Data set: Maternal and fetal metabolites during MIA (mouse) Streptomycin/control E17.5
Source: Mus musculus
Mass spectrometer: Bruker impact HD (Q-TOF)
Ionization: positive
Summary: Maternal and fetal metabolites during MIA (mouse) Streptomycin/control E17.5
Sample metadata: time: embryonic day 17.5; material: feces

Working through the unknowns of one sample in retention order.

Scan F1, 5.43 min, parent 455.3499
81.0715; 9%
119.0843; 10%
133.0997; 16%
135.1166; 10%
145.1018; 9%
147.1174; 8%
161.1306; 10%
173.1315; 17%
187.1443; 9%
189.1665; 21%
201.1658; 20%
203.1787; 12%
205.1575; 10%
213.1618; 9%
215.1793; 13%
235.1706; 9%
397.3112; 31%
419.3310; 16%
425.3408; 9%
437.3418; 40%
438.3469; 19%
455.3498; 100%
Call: Ion formula C30H47O3+; adduct and structure open.

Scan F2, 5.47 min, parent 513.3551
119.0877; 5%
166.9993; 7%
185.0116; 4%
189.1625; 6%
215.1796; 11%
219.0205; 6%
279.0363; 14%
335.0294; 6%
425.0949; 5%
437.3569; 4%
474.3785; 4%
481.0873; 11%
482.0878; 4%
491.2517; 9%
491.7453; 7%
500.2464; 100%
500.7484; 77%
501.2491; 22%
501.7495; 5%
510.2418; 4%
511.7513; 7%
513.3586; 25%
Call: Ion formula C30H50NaO5+; adduct and structure open. This ion alone may not settle the call. Much of the strong signal is not assigned to this ion.

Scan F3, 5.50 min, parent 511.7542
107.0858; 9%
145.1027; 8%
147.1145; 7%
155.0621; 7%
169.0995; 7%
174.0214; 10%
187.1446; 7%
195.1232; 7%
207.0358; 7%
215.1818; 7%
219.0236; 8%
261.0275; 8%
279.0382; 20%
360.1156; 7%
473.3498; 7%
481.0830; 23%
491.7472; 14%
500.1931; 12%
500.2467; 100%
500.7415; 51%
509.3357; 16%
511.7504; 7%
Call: Losses from the precursor: HF to 491.7472. Low-mass fragments fit 107.0858 C8H11+. No confident formula. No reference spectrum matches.

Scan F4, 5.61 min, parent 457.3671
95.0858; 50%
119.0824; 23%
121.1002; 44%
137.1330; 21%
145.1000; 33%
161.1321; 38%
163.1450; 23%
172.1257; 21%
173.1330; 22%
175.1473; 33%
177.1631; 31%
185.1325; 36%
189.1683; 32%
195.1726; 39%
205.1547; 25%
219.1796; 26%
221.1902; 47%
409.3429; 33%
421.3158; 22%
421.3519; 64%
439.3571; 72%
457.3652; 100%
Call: Ion formula C30H49O3+; adduct and structure open.

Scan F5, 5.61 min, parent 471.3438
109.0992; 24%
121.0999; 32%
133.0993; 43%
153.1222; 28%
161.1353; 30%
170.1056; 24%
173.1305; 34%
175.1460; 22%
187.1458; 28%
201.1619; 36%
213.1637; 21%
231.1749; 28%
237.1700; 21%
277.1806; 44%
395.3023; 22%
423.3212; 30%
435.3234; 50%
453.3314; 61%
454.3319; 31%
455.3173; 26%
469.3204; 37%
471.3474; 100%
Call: Ion formula C30H47O4+; adduct and structure open. A better scan would help confirm this. Much of the strong signal is not assigned to this ion.

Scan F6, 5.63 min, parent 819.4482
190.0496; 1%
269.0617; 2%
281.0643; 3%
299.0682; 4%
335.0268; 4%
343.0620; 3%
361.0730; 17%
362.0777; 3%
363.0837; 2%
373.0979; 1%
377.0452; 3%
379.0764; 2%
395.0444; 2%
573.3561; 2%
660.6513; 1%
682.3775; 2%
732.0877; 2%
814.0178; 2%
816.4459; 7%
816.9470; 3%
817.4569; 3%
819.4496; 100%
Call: Likely formula C42H68O14 ([M+Na]+, ion C42H68NaO14+).
Peak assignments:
- 269.0617 C10H14NaO7+
- 281.0643 C13H13O7+
- 343.0620 C12H16NaO10+
- 361.0730 C12H18NaO11+
- 819.4496 precursor
Possible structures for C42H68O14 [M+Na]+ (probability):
- Soyasaponin III, CC1(C)CC(O)C2(C)CCC3(C)C(=CCC4C5(C)CCC(OC6OC(C(=O)O)C(O)C(O)C6OC6OC(CO)C(O)C(O)C6O)C(C)(CO)C5CCC43C)C2C1 38%
- CC1(C)CC2C3=CCC4C5(C)CCC(OC6OC(C(=O)O)C(O)C(O)C6OC6OC(CO)C(O)C(O)C6O)C(C)(CO)C5CCC4(C)C3(C)CCC2(C)CC1O 4%
- other 58%

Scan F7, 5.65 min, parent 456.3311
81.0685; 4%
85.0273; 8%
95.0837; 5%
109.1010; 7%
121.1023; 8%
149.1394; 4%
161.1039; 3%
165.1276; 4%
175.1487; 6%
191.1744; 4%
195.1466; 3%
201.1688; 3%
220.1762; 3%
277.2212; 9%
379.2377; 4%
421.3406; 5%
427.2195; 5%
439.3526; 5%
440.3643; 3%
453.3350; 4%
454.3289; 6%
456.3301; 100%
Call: Low-mass fragments fit 165.1276 C11H17O+, 149.1394 C5H17N4O+, 109.1010 C8H13+. No confident formula. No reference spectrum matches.

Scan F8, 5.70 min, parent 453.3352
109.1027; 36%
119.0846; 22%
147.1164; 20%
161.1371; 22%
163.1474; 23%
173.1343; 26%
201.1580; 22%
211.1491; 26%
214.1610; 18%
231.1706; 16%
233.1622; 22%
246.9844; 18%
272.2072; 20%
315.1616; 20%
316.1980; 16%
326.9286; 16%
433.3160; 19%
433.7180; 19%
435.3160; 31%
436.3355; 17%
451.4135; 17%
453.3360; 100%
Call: Best ion formula, uncertain: C30H45O3+. Much of the strong signal is not assigned to this ion.

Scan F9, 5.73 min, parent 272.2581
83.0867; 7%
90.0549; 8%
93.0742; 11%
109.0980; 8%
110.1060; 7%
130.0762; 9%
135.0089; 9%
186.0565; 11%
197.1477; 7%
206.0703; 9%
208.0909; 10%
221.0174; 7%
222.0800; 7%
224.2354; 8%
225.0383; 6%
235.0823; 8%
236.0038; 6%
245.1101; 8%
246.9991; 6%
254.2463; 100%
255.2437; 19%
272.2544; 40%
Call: Likely formula C16H33NO2 ([M+H]+, ion C16H34NO2+).
Peak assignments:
- 90.0549 C3H8NO2+
- 254.2463 C16H32NO+
- 272.2544 precursor

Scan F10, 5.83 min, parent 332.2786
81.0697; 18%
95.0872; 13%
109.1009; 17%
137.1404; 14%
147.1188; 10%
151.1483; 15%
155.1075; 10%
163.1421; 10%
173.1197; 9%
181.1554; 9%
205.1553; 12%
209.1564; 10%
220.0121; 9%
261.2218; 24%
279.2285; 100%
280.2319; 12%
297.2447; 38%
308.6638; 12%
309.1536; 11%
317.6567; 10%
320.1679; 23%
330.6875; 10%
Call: Best ion formula, uncertain: C18H38NO4+. Much of the strong signal is not assigned to this ion.

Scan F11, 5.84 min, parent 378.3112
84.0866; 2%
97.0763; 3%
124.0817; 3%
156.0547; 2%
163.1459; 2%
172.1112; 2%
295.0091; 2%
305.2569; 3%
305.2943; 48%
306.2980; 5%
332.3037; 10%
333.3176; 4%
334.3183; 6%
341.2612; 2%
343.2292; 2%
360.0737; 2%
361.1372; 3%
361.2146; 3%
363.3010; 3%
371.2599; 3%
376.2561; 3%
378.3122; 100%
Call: Tentative formulas, best first: C22H40N3O2+ (45% of fragment height). Top candidate: [M+H]+ of C22H39N3O2. Under C22H40N3O2+: fragments: 332.3037 C21H38N3+, 305.2943 C20H37N2+, 305.2569 C19H33N2O+, 172.1112 C12H14N+, 97.0763 C5H9N2+. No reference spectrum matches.

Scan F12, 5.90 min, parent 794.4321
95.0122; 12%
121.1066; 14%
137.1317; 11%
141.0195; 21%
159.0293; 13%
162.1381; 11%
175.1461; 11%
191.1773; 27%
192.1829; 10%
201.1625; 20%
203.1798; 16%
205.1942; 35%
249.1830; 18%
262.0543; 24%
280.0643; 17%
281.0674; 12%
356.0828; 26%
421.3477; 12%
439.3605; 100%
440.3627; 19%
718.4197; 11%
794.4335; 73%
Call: Low-mass fragments fit 137.1317 C10H17+, 95.0122 C5H3O2+. No confident formula. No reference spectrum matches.

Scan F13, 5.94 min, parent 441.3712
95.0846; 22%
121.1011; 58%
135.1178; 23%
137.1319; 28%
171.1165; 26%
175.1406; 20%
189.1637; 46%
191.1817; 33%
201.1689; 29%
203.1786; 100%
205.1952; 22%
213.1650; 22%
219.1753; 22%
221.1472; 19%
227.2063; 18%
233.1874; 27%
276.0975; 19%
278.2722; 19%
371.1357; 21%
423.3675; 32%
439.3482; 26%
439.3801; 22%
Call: Ion formula C30H49O2+; adduct and structure open. Much of the strong signal is not assigned to this ion.

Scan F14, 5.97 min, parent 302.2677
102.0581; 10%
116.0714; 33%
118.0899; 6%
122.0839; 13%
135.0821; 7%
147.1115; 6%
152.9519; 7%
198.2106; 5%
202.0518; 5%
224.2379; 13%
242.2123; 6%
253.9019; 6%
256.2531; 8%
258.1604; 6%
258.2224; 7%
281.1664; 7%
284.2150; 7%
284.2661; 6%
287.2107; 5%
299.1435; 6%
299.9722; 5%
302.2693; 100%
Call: Ion formula C17H36NO3+; adduct and structure open. A better scan would help confirm this.

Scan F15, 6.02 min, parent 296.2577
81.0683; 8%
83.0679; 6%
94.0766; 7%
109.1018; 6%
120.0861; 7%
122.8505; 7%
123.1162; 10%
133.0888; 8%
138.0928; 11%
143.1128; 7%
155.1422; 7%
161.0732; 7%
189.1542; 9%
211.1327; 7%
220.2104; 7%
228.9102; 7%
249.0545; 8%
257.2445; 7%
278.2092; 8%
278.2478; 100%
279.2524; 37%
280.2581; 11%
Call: Likely formula C18H33NO2 ([M+H]+, ion C18H34NO2+).
Peak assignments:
- 109.1018 C8H13+
- 123.1162 C9H15+
- 155.1422 C10H19O+
- 278.2478 C18H32NO+

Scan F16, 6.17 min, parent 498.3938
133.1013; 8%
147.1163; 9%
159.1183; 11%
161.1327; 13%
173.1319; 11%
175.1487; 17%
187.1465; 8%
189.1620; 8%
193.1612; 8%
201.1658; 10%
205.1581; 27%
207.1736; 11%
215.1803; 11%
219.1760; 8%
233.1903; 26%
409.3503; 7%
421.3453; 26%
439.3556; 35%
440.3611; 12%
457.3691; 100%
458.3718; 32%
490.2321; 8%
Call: Best ion formula, uncertain: C32H52NO3+.

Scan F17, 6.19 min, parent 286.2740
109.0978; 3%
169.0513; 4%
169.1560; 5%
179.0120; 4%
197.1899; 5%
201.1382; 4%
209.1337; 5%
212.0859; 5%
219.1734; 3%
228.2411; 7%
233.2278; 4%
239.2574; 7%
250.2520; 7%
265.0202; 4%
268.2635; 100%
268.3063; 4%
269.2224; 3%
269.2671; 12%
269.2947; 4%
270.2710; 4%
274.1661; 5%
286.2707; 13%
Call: Likely formula C17H35NO2 ([M+H]+, ion C17H36NO2+). A better scan would help confirm this.
Peak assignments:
- 197.1899 C13H25O+
- 250.2520 C17H32N+
- 268.2635 C17H34NO+
- 286.2707 precursor

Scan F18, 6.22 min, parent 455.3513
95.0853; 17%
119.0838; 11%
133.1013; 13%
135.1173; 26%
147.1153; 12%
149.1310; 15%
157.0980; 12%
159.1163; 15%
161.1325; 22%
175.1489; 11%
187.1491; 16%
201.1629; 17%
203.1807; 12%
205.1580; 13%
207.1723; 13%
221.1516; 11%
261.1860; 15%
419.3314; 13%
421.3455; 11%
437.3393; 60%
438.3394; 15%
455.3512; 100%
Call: Ion formula C30H47O3+; adduct and structure open.

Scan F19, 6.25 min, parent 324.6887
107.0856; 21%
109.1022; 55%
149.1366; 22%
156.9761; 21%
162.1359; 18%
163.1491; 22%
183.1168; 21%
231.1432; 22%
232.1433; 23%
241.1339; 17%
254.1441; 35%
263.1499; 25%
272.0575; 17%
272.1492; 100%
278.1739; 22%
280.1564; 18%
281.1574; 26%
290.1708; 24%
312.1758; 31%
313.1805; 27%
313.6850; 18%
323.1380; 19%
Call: Low-mass fragments fit 107.0856 C8H11+. No confident formula. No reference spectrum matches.

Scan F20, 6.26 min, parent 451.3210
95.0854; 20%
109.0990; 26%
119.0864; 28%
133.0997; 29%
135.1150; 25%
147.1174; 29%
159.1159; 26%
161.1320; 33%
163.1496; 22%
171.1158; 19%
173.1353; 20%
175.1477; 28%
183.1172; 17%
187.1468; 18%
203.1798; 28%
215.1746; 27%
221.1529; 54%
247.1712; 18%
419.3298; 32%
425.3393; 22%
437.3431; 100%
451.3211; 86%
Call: Best ion formula, uncertain: C30H43O3+.

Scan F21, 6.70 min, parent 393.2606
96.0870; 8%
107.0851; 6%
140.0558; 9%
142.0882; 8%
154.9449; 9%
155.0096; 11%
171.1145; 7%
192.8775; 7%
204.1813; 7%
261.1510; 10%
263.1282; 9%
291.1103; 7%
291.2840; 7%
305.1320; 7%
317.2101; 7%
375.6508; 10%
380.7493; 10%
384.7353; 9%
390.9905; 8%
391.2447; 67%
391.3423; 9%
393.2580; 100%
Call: Low-mass fragments fit 107.0851 C8H11+. No confident formula. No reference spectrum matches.

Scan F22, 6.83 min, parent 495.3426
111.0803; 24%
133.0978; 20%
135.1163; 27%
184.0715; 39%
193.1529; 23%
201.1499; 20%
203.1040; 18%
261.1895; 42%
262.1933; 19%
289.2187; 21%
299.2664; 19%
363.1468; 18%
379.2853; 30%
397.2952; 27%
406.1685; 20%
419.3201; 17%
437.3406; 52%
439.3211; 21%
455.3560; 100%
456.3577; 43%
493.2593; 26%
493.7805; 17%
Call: Low-mass fragments fit 135.1163 C10H15+, 111.0803 C7H11O+. No confident formula. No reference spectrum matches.
